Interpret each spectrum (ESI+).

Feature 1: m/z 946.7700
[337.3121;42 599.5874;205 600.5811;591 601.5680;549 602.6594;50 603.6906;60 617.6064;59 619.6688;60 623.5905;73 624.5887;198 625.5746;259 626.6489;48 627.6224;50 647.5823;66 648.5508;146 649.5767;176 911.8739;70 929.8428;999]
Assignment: Tentative composition C61H102NO6+. The selected precursor is its M+2 isotope peak. tR 67.8 min.

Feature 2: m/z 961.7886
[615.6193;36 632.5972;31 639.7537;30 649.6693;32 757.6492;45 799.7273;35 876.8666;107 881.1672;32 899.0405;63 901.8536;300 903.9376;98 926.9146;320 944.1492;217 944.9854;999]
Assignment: Tentative composition C54H110N2O9P+. Much of the strong signal is not assigned to this ion. tR 68.5 min.

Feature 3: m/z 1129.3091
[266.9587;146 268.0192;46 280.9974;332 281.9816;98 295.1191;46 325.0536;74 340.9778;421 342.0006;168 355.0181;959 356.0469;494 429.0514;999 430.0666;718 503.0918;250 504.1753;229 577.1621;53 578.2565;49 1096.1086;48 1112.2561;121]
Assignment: Likely siloxane background ion. This scan alone may not settle the call. tR 68.2 min.

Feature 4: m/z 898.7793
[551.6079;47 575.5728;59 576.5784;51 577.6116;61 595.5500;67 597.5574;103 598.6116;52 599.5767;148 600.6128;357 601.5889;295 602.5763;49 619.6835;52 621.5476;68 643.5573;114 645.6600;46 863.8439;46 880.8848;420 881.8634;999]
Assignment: Tentative composition C57H104NO6+. Much of the strong signal is not assigned to this ion. tR 68.2 min.

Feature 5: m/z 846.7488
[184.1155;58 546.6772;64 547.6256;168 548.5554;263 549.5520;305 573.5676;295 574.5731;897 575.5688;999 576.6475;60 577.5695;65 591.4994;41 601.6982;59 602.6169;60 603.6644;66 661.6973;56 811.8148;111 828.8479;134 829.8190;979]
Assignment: Tentative composition C53H100NO6+. This scan alone may not settle the call. tR 67.9 min.

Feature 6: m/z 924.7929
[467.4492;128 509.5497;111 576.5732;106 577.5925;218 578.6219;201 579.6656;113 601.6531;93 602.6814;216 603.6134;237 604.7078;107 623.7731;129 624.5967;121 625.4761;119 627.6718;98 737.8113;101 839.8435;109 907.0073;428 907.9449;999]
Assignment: Tentative composition C59H106NO6+. tR 68.3 min.

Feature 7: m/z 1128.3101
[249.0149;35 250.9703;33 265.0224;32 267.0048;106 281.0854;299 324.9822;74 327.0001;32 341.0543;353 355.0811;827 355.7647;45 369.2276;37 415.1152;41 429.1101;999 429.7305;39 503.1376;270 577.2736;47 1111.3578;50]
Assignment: Likely siloxane background ion. This scan alone may not settle the call. tR 68.2 min.

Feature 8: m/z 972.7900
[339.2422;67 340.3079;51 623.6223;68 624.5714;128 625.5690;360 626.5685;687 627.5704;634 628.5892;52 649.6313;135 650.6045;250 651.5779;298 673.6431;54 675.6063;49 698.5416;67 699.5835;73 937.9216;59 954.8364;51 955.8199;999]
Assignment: Tentative composition C63H106NO6+. This scan alone may not settle the call. tR 68.3 min.
Annotated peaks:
- 675.6063: C47H79O2+
- 673.6431: C45H85O3+
- 650.6045: C41H80NO4+
- 627.5704: C42H75O3+
- 626.5685: C38H76NO5+
- 625.5690: C46H73+
- 624.5714: C42H74NO2+

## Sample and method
Species: Mus musculus
Mass spectrometer: LTQ Orbitrap Velos
Method: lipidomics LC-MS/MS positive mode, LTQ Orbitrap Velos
Time: 4 days
Material: lung
Dataset: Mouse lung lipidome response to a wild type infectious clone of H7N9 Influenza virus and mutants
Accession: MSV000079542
